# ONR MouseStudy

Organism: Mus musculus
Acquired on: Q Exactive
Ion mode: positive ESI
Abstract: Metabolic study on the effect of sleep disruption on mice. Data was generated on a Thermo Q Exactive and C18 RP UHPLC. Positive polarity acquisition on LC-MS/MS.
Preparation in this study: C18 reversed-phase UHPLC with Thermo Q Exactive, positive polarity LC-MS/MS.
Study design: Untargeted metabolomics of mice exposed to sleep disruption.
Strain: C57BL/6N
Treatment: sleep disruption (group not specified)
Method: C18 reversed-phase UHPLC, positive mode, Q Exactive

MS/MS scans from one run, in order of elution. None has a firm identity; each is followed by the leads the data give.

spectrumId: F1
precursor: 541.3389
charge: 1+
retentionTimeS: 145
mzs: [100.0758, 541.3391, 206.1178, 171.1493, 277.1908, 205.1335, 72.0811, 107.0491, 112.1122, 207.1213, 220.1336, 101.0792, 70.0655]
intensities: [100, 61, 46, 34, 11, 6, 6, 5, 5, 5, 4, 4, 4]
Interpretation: Likely formula C30H44N4O5 ([M+H]+, ion C30H45N4O5+). Likely class: Phenols.
Peaks: 541.3391 C30H45N4O5+ precursor; 277.1908 C16H25N2O2+; 220.1336 C13H18NO2+; 206.1178 C12H16NO2+; 205.1335 C12H17N2O+; 171.1493 C9H19N2O+; 112.1122 C7H14N+; 107.0491 C7H7O+; 100.0758 C5H10NO+; 72.0811 C4H10N+; 70.0655 C4H8N+
Structure candidates for C30H44N4O5 [M+H]+, most likely first: CC(=O)NCCCNCCCCN(CCCNC(=O)CCc1ccc(O)cc1)C(=O)CCc1ccc(O)cc1 (in silico) 0.20; other 0.80

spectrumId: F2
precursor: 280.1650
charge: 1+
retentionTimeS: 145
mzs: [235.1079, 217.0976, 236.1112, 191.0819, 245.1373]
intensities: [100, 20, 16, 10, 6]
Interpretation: Tentative composition C14H22N3O3+.
Peaks: 235.1079 C12H15N2O3+ loss of C2H7N; 217.0976 C12H13N2O2+ loss of C2H9NO; 191.0819 C10H11N2O2+ loss of C4H11NO

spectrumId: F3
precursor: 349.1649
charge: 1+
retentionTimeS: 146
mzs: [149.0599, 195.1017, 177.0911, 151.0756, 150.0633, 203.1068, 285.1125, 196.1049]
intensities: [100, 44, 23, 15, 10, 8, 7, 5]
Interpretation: Tentative composition C19H25O6+.
Peaks: 285.1125 C17H17O4+ loss of C2H8O2; 203.1068 C13H15O2+; 195.1017 C11H15O3+; 177.0911 C11H13O2+; 151.0756 C9H11O2+; 149.0599 C9H9O2+

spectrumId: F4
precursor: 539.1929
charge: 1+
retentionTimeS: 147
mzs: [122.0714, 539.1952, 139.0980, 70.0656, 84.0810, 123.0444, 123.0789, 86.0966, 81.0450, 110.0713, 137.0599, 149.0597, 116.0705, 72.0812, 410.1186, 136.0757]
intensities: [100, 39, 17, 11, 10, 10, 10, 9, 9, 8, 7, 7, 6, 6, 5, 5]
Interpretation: Fragments with one fitting formula: 123.0444 C7H7O2+, 116.0705 C5H10NO2+, 110.0713 C5H8N3+, 86.0966 C5H12N+, 84.0810 C5H10N+, 81.0450 C4H5N2+, 72.0812 C4H10N+, 70.0656 C4H8N+. No confident formula. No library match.

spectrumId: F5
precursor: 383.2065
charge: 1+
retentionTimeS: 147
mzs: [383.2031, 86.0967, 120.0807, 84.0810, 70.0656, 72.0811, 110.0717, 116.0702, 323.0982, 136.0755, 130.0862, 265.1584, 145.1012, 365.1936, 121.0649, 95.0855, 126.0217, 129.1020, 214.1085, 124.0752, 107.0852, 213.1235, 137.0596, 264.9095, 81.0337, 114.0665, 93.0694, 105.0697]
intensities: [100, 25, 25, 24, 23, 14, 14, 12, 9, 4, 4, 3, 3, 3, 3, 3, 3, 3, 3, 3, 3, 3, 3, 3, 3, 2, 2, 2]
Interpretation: Fragments with one fitting formula: 145.1012 C11H13+, 121.0649 C8H9O+, 120.0807 C8H10N+, 116.0702 C5H10NO2+, 107.0852 C8H11+, 105.0697 C8H9+, 95.0855 C7H11+, 93.0694 C7H9+, 86.0967 C5H12N+, 84.0810 C5H10N+, 81.0337 C5H5O+, 72.0811 C4H10N+, 70.0656 C4H8N+. Ranked ion formulas (unconfirmed): C21H27N4O3+, score 0.08. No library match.

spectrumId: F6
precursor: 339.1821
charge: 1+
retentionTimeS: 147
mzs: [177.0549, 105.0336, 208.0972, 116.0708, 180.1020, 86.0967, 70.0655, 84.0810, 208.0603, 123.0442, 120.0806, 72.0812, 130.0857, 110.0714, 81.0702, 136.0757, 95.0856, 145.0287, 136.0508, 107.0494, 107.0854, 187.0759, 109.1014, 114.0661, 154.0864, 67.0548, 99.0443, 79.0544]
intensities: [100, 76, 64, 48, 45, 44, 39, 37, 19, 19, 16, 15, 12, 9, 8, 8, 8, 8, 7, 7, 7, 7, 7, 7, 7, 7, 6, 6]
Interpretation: Fragments with one fitting formula: 154.0864 C8H12NO2+, 123.0442 C7H7O2+, 120.0806 C8H10N+, 116.0708 C5H10NO2+, 114.0661 C4H8N3O+, 109.1014 C8H13+, 107.0854 C8H11+, 107.0494 C7H7O+, 99.0443 C5H7O2+, 95.0856 C7H11+, 86.0967 C5H12N+, 84.0810 C5H10N+, 81.0702 C6H9+, 79.0544 C6H7+, 72.0812 C4H10N+, 70.0655 C4H8N+, 67.0548 C5H7+. No confident formula. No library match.

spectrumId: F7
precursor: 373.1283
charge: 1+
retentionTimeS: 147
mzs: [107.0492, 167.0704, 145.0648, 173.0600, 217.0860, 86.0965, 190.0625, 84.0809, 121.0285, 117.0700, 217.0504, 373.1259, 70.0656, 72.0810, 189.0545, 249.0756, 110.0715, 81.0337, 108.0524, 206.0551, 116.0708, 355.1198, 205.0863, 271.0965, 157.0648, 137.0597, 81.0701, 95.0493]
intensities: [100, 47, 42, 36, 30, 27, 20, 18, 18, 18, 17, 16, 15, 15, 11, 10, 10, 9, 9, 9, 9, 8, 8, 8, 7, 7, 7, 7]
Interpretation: Fragments with one fitting formula: 117.0700 C9H9+, 116.0708 C5H10NO2+, 107.0492 C7H7O+, 95.0493 C6H7O+, 86.0965 C5H12N+, 84.0809 C5H10N+, 81.0701 C6H9+, 81.0337 C5H5O+, 72.0810 C4H10N+, 70.0656 C4H8N+. Ranked ion formulas (unconfirmed): C21H17N4O3+, score 0.14. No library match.

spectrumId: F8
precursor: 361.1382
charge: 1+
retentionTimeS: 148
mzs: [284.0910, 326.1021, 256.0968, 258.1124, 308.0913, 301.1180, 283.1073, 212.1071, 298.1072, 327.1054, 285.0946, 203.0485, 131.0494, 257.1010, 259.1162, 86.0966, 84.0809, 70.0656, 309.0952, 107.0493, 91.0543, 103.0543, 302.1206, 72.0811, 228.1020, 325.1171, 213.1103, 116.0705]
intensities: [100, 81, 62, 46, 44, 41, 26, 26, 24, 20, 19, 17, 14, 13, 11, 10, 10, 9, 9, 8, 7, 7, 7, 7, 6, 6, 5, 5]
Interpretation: Tentative composition C18H21N2O6+. This spectrum alone may not be enough to confirm it.
Peaks: 326.1021 C18H16NO5+ loss of H2O + NH3; 325.1171 C18H17N2O4+ loss of 2 H2O; 308.0913 C18H14NO4+ loss of 2 H2O + NH3; 301.1180 C16H17N2O4+ loss of C2H4O2; 298.1072 C17H16NO4+ loss of CH5NO2; 284.0910 C16H14NO4+ loss of C2H7NO2; 283.1073 C16H15N2O3+ loss of C2H6O3; 258.1124 C15H16NO3+; 256.0968 C15H14NO3+; 228.1020 C14H14NO2+; 212.1071 C14H14NO+; 131.0494 C9H7O+; 116.0705 C5H10NO2+; 107.0493 C7H7O+; 103.0543 C8H7+; 91.0543 C7H7+; 86.0966 C5H12N+; 84.0809 C5H10N+; 72.0811 C4H10N+; 70.0656 C4H8N+

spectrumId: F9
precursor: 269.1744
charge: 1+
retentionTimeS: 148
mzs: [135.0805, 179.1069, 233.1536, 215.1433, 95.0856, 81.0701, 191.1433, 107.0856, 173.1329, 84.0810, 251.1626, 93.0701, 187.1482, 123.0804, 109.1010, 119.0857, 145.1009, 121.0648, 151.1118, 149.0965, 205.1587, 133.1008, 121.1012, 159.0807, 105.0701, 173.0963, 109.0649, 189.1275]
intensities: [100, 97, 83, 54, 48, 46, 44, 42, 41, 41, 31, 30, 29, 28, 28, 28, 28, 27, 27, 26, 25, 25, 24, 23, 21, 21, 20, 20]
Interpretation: Losses from the precursor: 2 H2O to 233.1536, 3 H2O to 215.1433, CH2O2 + H2O to 205.1587. Fragments with one fitting formula: 151.1118 C10H15O+, 149.0965 C10H13O+, 135.0805 C9H11O+, 133.1008 C10H13+, 121.1012 C9H13+, 119.0857 C9H11+, 109.1010 C8H13+, 109.0649 C7H9O+, 107.0856 C8H11+, 105.0701 C8H9+, 95.0856 C7H11+, 93.0701 C7H9+, 84.0810 C5H10N+, 81.0701 C6H9+. No confident formula. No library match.

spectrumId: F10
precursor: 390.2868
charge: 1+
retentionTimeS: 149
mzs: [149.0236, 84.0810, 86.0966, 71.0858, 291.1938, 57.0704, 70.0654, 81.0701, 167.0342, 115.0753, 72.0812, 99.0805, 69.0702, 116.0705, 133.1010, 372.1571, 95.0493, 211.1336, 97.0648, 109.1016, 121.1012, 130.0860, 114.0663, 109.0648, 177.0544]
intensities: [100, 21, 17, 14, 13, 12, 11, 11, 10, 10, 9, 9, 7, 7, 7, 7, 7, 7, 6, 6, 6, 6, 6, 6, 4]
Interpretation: Tentative composition C20H40NO6+. This scan alone may not settle the call.
Peaks: 211.1336 C12H19O3+; 177.0544 C10H9O3+; 167.0342 C8H7O4+; 149.0236 C8H5O3+; 133.1010 C10H13+; 121.1012 C9H13+; 115.0753 C6H11O2+; 109.1016 C8H13+; 109.0648 C7H9O+; 99.0805 C6H11O+; 97.0648 C6H9O+; 95.0493 C6H7O+; 81.0701 C6H9+; 71.0858 C5H11+; 69.0702 C5H9+; 57.0704 C4H9+

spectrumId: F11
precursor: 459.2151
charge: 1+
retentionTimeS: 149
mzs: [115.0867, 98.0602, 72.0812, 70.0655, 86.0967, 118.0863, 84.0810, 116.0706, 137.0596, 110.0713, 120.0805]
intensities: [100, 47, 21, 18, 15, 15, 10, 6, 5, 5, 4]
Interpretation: Fragments with one fitting formula: 118.0863 C5H12NO2+, 116.0706 C5H10NO2+, 115.0867 C5H11N2O+, 110.0713 C5H8N3+, 98.0602 C5H8NO+, 86.0967 C5H12N+, 84.0810 C5H10N+, 72.0812 C4H10N+, 70.0655 C4H8N+. No confident formula. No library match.

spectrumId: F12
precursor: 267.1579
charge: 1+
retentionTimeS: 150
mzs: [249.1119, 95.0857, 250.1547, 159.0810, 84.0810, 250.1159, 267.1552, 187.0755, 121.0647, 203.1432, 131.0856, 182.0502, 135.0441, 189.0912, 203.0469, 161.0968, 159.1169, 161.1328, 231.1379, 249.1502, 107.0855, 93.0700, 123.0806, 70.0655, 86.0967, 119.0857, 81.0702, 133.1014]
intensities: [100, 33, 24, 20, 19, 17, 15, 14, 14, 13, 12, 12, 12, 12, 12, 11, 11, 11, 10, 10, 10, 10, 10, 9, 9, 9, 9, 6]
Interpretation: Losses from the precursor: 2 H2O to 231.1379, CH2O2 + H2O to 203.1432. Fragments with one fitting formula: 161.1328 C12H17+, 159.1169 C12H15+, 133.1014 C10H13+, 131.0856 C10H11+, 123.0806 C8H11O+, 119.0857 C9H11+, 107.0855 C8H11+, 95.0857 C7H11+, 93.0700 C7H9+, 86.0967 C5H12N+, 84.0810 C5H10N+, 81.0702 C6H9+, 70.0655 C4H8N+. No confident formula. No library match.

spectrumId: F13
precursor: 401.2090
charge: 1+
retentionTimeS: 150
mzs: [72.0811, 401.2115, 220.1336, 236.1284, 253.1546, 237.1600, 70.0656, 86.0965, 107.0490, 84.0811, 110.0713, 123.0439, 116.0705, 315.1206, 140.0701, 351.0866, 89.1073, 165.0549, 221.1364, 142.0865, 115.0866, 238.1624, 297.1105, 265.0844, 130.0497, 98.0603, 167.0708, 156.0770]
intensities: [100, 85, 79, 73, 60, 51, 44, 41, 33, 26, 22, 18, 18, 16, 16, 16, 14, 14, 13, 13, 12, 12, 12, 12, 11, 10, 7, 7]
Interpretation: Fragments with one fitting formula: 142.0865 C7H12NO2+, 130.0497 C5H8NO3+, 116.0705 C5H10NO2+, 115.0866 C5H11N2O+, 98.0603 C5H8NO+, 89.1073 C4H13N2+, 86.0965 C5H12N+, 84.0811 C5H10N+, 72.0811 C4H10N+, 70.0656 C4H8N+. Ranked ion formulas (unconfirmed): C19H33N2O5S+, score 0.17. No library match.

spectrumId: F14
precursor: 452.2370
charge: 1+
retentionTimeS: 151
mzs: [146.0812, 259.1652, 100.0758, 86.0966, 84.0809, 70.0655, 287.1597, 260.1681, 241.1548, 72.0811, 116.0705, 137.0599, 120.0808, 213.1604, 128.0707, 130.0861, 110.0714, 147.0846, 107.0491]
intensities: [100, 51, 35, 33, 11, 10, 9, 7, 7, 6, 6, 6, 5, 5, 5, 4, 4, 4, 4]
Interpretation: Likely formula C22H33N3O7 ([M+H]+, ion C22H34N3O7+). Likely class: Carboxylic acids and derivatives.
Peaks: 287.1597 C13H23N2O5+; 259.1652 C12H23N2O4+; 241.1548 C12H21N2O3+; 213.1604 C11H21N2O2+; 146.0812 C6H12NO3+; 137.0599 C8H9O2+; 130.0861 C6H12NO2+; 128.0707 C6H10NO2+; 120.0808 C8H10N+; 116.0705 C5H10NO2+; 110.0714 C5H8N3+; 107.0491 C7H7O+; 100.0758 C5H10NO+; 86.0966 C5H12N+; 84.0809 C5H10N+; 72.0811 C4H10N+; 70.0655 C4H8N+

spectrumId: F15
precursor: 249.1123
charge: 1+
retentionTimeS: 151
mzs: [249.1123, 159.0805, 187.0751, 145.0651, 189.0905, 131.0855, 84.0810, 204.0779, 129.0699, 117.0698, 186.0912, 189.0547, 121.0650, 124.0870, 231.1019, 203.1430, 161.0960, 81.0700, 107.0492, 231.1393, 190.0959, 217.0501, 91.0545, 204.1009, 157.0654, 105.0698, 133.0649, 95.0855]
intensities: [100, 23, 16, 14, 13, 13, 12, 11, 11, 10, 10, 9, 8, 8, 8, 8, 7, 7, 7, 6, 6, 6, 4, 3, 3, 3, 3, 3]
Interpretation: Losses from the precursor: H2O to 231.1019, C2H4O2 to 189.0905, C5H8O4 to 117.0698. Fragments with one fitting formula: 131.0855 C10H11+, 129.0699 C10H9+, 121.0650 C8H9O+, 117.0698 C9H9+, 107.0492 C7H7O+, 105.0698 C8H9+, 95.0855 C7H11+, 91.0545 C7H7+, 84.0810 C5H10N+, 81.0700 C6H9+. No confident formula. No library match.

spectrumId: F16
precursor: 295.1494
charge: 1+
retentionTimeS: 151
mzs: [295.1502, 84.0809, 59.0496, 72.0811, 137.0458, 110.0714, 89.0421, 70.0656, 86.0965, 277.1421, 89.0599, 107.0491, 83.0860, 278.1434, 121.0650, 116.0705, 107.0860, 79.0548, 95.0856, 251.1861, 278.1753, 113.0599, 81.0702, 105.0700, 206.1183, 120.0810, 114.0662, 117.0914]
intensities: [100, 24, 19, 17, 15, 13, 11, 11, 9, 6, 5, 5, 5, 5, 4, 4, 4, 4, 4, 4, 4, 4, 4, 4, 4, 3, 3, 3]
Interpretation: Ranked ion formulas (unconfirmed): C11H23N2O7+, score 0.53. The first would be C11H22N2O7 as [M+H]+. Assuming C11H23N2O7+: peaks explained: 121.0650 C8H9O+, 120.0810 C8H10N+, 117.0914 C6H13O2+, 116.0705 C5H10NO2+, 113.0599 C6H9O2+, 107.0860 C8H11+, 107.0491 C7H7O+, 105.0700 C8H9+, 95.0856 C7H11+, 89.0599 C4H9O2+, 86.0965 C5H12N+, 84.0809 C5H10N+, 83.0860 C6H11+, 81.0702 C6H9+, 79.0548 C6H7+, 72.0811 C4H10N+, 70.0656 C4H8N+, 59.0496 C3H7O+. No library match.

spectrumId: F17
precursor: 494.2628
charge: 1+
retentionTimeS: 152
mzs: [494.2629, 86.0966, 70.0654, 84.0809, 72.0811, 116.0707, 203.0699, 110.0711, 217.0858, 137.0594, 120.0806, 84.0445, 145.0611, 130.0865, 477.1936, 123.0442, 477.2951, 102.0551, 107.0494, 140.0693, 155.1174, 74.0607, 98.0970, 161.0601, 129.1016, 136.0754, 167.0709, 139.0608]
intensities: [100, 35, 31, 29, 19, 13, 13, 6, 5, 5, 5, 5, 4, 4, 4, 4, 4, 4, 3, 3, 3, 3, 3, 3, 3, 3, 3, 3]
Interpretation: Fragments with one fitting formula: 130.0865 C6H12NO2+, 123.0442 C7H7O2+, 120.0806 C8H10N+, 116.0707 C5H10NO2+, 110.0711 C5H8N3+, 107.0494 C7H7O+, 102.0551 C4H8NO2+, 98.0970 C6H12N+, 86.0966 C5H12N+, 84.0809 C5H10N+, 84.0445 C4H6NO+, 74.0607 C3H8NO+, 72.0811 C4H10N+, 70.0654 C4H8N+. No confident formula. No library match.

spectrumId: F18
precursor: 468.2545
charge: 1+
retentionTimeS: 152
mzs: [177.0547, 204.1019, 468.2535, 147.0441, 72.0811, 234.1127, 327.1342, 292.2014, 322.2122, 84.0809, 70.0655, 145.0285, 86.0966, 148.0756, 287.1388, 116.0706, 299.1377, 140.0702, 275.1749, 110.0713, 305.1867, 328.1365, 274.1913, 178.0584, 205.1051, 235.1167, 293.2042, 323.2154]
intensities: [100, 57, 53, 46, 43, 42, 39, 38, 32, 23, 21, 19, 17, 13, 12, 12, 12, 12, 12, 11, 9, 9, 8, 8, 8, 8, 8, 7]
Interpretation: Fragments with one fitting formula: 116.0706 C5H10NO2+, 86.0966 C5H12N+, 84.0809 C5H10N+, 72.0811 C4H10N+, 70.0655 C4H8N+. No confident formula. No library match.

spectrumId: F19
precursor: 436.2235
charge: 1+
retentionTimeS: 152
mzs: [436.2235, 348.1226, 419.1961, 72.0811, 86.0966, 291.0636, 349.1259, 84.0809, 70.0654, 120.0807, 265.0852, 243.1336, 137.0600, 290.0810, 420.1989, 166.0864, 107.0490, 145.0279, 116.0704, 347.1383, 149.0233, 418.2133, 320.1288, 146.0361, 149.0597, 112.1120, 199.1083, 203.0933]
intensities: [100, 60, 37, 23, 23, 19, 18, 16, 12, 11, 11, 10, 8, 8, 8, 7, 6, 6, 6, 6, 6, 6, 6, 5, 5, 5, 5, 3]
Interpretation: Likely formula C25H29N3O4 ([M+H]+, ion C25H30N3O4+).
Peaks: 436.2235 C25H30N3O4+ precursor; 419.1961 C25H27N2O4+ loss of NH3; 418.2133 C25H28N3O3+ loss of H2O; 348.1226 C21H18NO4+ loss of C4H12N2; 347.1383 C21H19N2O3+ loss of C4H11NO; 320.1288 C20H18NO3+; 291.0636 C16H9N3O3+•; 290.0810 C18H12NO3+; 265.0852 C17H13O3+; 243.1336 C11H19N2O4+; 199.1083 C9H15N2O3+; 166.0864 C9H12NO2+; 149.0597 C9H9O2+; 149.0233 C8H5O3+; 145.0279 C9H5O2+; 137.0600 C8H9O2+; 120.0807 C8H10N+; 116.0704 C5H10NO2+; 112.1120 C7H14N+; 107.0490 C7H7O+; 86.0966 C5H12N+; 84.0809 C5H10N+; 72.0811 C4H10N+; 70.0654 C4H8N+
Structure candidates for C25H29N3O4 [M+H]+, most likely first: Cadabicine, O=C1C=Cc2ccc(O)c(c2)Oc2ccc(cc2)C=CC(=O)NCCCNCCCCN1 0.22; O=C1C=Cc2ccc(cc2)Oc2cc(ccc2O)C=CC(=O)NCCCNCCCCN1 (in silico) 0.06; other 0.72
